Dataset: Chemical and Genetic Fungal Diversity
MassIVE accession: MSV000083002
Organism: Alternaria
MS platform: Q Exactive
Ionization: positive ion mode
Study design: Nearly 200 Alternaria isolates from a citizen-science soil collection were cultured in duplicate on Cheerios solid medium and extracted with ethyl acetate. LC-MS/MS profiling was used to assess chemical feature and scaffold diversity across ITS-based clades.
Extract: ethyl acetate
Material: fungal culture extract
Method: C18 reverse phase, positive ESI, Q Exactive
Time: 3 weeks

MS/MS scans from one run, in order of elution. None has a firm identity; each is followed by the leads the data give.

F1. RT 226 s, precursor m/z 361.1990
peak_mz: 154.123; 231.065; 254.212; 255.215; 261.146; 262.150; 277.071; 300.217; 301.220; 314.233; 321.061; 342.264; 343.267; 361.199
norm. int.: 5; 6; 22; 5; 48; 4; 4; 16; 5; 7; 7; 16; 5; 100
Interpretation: Best ion formula, uncertain: C19H30NaO5+.

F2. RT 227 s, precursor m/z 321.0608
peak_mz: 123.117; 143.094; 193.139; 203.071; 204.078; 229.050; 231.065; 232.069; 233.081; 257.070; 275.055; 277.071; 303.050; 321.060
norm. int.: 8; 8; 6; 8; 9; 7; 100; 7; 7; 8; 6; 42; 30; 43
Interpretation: Neutral losses: H2O to 303.050, CO2 to 277.071. Fragments: 277.071 C14H13O6+, 231.065 C13H11O4+. [M+H]+ of C15H12O8; a weak lead is alternarian acid, COc1cc(O)c(C(=O)O)c(-c2c(C)cc(C(=O)O)oc2=O)c1 or something close to it. Confidence 0.54.
Possible structures for C15H12O8 [M+H]+ (probability): alternarian acid, COc1cc(O)c(C(=O)O)c(-c2c(C)cc(C(=O)O)oc2=O)c1: 9%; Alternatain B, COc1cc(O)c(C(=O)O)c(-c2cc(=O)oc(C(=O)O)c2C)c1: 5%; not listed: 86%

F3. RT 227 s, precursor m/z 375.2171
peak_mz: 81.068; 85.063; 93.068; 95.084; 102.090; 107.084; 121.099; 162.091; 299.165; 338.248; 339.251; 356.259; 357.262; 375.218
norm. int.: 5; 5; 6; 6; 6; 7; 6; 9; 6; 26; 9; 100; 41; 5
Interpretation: Best ion formula, uncertain: C22H31O5+. Much of the strong signal is not assigned to this ion.

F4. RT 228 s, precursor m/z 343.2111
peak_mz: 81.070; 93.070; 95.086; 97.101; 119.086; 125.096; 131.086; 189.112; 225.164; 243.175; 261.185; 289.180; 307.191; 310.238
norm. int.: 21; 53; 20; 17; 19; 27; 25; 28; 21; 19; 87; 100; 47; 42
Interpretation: Neutral losses: 2 H2O to 307.191, 3 H2O to 289.180. Fragments with one fitting formula: 131.086 C10H11+, 125.096 C8H13O+, 95.086 C7H11+, 93.070 C7H9+, 81.070 C6H9+.

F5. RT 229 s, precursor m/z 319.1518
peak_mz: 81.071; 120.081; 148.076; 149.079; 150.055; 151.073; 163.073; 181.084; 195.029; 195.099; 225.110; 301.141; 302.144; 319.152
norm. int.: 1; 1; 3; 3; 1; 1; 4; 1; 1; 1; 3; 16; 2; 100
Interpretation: Neutral losses: H2O to 301.141. Best ion formula, uncertain: C16H24NaO5+. A better scan would help confirm this. Confidence 0.78.

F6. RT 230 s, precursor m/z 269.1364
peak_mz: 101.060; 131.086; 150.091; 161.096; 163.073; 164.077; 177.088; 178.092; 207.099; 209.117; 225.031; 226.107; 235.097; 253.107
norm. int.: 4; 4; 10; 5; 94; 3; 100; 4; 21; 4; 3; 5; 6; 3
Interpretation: Best ion formula, uncertain: C12H22NaO5+. Another ion of the same compound would help confirm this. Confidence 0.64.

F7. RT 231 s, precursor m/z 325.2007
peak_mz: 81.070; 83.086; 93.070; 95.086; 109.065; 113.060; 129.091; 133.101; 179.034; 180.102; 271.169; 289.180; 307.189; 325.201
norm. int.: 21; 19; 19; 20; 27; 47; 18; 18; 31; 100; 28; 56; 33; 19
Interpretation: Neutral losses: H2O to 307.189, 2 H2O to 289.180, 3 H2O to 271.169. Fragments: 289.180 C18H25O3+, 271.169 C18H23O2+, 113.060 C6H9O2+, 109.065 C7H9O+. Ion C18H29O5+, likely [M+H]+ of C18H28O5; structure open. Confidence 0.80.

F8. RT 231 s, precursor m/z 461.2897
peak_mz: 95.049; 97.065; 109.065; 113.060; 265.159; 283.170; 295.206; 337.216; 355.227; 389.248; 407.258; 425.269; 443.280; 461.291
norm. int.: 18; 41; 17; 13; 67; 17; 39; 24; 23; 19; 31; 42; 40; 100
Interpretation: Neutral losses: H2O to 443.280, 2 H2O to 425.269, 3 H2O to 407.258. Fragment formulas: 443.280 C27H39O5+, 425.269 C27H37O4+, 295.206 C21H27O+, 97.065 C6H9O+. Ion C27H41O6+, likely [M+H]+ of C27H40O6; structure open. Confidence 0.82.

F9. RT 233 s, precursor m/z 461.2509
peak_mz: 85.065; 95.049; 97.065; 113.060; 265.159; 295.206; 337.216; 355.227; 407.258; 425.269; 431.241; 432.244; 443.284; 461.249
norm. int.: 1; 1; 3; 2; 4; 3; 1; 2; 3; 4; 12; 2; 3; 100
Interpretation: Neutral losses: CH2O to 431.241. Best ion formula, uncertain: C24H38NaO7+. A better scan would help confirm this. Confidence 0.81.

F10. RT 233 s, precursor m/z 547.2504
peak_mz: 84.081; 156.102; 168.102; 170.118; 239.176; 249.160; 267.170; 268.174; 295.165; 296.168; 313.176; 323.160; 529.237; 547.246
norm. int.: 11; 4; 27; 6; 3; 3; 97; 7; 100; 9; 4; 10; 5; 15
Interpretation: Fragments with one fitting formula: 170.118 C9H16NO2+, 84.081 C5H10N+. Tentative formulas, best first: C25H43N2O7S2+ 0.31.

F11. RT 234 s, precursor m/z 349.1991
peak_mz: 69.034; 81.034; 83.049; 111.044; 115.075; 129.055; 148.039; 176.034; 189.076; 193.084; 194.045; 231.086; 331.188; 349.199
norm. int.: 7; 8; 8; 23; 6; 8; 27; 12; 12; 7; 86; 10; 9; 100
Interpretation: Neutral losses: H2O to 331.188. Best ion formula, uncertain: C18H30NaO5+. A better scan would help confirm this.

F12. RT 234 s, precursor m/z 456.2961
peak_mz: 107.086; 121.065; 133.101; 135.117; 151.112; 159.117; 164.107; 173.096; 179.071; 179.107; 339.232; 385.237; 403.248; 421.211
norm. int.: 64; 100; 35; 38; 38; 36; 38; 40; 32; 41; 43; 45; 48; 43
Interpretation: Best ion formula, uncertain: C24H42NO7+. Confidence 0.61.

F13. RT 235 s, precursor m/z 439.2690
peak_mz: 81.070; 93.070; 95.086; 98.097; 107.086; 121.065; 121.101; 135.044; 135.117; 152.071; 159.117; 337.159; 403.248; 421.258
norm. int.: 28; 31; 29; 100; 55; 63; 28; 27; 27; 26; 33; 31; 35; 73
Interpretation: Neutral losses: H2O to 421.258, 2 H2O to 403.248. Fragment formulas: 421.258 C24H37O6+, 403.248 C24H35O5+, 159.117 C12H15+, 121.065 C8H9O+, 107.086 C8H11+, 93.070 C7H9+. Best ion formula, uncertain: C24H39O7+. Confidence 0.75.

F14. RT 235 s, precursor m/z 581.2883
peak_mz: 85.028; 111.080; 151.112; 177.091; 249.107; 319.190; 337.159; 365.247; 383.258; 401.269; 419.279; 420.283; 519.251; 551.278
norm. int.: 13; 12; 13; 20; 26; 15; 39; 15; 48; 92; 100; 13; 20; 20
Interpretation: Neutral losses: CH2O to 551.278. Fragments with one fitting formula: 151.112 C10H15O+, 111.080 C7H11O+, 85.028 C4H5O2+.

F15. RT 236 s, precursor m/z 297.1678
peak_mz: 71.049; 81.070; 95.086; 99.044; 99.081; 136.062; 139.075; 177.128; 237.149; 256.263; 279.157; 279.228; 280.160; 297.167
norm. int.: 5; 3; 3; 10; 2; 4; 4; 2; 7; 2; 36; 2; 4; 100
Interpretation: Neutral losses: H2O to 279.157. Fragment formulas: 279.157 C14H24NaO4+, 99.044 C5H7O2+. Best ion formula, uncertain: C14H26NaO5+. Confidence 0.59.

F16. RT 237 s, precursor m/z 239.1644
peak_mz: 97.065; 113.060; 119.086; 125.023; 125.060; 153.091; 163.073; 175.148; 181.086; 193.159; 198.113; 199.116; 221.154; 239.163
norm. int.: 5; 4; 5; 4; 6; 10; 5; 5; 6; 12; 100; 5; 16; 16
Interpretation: Neutral losses: H2O to 221.154, CH2O2 to 193.159. Assigned ions: 221.154 C14H21O2+, 193.159 C13H21O+, 181.086 C10H13O3+, 153.091 C9H13O2+, 125.060 C7H9O2+, 97.065 C6H9O+. Best ion formula, uncertain: C14H23O3+. Much of the strong signal is not assigned to this ion.

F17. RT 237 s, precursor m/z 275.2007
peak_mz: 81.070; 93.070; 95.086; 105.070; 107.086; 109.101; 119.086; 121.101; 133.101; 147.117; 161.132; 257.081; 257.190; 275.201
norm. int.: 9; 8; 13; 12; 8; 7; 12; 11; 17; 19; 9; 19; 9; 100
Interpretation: Neutral losses: H2O to 257.190. Fragments: 147.117 C11H15+, 119.086 C9H11+, 95.086 C7H11+. Ion formula C18H27O2+; adduct and structure open. Class: Fatty Acyls. Confidence 1.00.

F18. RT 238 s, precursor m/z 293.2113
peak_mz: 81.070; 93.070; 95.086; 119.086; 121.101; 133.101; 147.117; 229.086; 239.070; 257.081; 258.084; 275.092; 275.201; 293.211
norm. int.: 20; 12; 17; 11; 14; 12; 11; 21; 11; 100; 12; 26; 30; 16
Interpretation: Neutral losses: H2O to 275.201. Main product ions: 275.201 C18H27O2+, 95.086 C7H11+, 81.070 C6H9+. Ion formula C18H29O3+; adduct and structure open. Much of the strong signal is not assigned to this ion.

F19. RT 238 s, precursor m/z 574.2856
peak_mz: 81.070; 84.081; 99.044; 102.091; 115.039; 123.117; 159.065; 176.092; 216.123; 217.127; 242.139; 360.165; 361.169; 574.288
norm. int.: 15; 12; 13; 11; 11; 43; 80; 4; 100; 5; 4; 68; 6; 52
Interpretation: Fragment formulas: 360.165 C16H26NO8+, 216.123 C10H18NO4+, 159.065 C7H11O4+. Best ion formula, uncertain: C27H44NO12+. Confidence 0.78.

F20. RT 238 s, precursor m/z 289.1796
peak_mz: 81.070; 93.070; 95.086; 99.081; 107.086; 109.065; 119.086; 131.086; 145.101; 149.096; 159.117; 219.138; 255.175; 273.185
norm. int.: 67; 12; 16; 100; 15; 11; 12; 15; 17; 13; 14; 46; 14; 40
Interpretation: Main product ions: 99.081 C6H11O+, 81.070 C6H9+. Best ion formula, uncertain: C18H25O3+. Confidence 0.86.

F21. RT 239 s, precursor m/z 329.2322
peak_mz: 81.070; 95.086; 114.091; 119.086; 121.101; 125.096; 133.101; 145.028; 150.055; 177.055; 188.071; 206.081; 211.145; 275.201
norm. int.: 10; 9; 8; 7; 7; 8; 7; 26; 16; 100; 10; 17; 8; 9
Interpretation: Fragments: 275.201 C18H27O2+, 125.096 C8H13O+, 119.086 C9H11+, 95.086 C7H11+, 81.070 C6H9+. Best ion formula, uncertain: C18H33O5+.

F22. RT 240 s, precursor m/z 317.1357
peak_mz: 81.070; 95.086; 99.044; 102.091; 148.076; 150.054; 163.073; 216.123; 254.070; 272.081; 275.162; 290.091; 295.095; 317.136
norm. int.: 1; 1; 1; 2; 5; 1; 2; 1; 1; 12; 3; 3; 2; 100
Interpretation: Ion formula C16H22NaO5+; adduct and structure open. Another ion of the same compound would help confirm this.

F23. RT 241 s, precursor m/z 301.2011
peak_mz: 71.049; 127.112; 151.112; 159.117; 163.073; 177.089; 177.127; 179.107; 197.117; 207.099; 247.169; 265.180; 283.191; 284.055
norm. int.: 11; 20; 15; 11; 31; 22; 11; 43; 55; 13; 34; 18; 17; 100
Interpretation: Neutral losses: H2O to 283.191, 2 H2O to 265.180, 3 H2O to 247.169. Ion formula C16H29O5+; adduct and structure open. Another ion of the same compound would help confirm this. Confidence 0.92.

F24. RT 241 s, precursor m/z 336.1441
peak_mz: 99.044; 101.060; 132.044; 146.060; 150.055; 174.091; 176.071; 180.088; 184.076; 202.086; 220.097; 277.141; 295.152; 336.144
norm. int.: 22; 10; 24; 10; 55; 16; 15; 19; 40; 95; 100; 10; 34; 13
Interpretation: Neutral losses: C6H10O5 to 174.091. Tentative formulas, best first: C17H22NO6+ 0.58. Under C17H22NO6+: fragments: 220.097 C12H14NO3+, 202.086 C12H12NO2+, 184.076 C12H10NO+, 150.055 C8H8NO2+.

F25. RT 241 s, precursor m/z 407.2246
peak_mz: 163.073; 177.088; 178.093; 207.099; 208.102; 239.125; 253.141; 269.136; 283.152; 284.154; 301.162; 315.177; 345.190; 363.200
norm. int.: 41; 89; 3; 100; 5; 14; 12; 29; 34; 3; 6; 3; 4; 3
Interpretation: Fragments: 207.099 C8H11N6O+, 177.088 C7H9N6+. Ion C15H31N6O7+, likely [M+H]+ of C15H30N6O7; structure open. Confidence 0.75.
Possible structures for C15H30N6O7 [M+H]+ (probability): COCOCN(COC)c1nc(N(CO)COC)nc(N(COC)COC)n1: 49%; not listed: 51%

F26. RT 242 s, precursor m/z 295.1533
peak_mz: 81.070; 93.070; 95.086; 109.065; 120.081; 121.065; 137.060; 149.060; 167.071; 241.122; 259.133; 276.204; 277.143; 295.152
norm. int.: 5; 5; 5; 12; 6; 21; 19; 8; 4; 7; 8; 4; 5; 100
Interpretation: Neutral losses: H2O to 277.143, 2 H2O to 259.133, 3 H2O to 241.122. Tentative formulas, best first: C16H23O5+ 0.81. If right, neutral C16H22O5, [M+H]+. Under C16H23O5+: main product ions: 137.060 C8H9O2+, 121.065 C8H9O+. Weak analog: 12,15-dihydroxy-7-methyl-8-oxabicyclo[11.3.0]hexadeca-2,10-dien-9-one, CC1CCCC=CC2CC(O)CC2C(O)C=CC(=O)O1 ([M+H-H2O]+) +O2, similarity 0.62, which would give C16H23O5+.

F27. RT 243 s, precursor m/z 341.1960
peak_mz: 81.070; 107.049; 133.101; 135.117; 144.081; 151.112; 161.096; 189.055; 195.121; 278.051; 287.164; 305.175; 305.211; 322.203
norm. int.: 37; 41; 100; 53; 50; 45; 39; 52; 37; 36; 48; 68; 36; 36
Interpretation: Neutral losses: 2 H2O to 305.175, 3 H2O to 287.164. Fragments: 305.175 C18H25O4+, 135.117 C10H15+. Ion C18H29O6+, likely [M+H]+ of C18H28O6; structure open. Confidence 0.80.

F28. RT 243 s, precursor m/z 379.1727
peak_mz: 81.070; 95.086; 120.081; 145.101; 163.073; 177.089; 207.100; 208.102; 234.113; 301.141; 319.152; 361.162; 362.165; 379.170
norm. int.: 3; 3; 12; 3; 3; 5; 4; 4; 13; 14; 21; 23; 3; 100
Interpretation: Neutral losses: H2O to 361.162, C2H4O2 to 319.152. Fragments with one fitting formula: 145.101 C11H13+, 120.081 C8H10N+, 95.086 C7H11+, 81.070 C6H9+.

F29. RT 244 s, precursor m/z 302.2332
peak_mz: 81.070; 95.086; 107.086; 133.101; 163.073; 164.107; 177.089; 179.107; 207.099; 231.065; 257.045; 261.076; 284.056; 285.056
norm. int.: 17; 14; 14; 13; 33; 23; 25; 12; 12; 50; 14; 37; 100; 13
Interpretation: Best ion formula, uncertain: C16H32NO4+. A better scan would help confirm this. Much of the strong signal is not assigned to this ion.
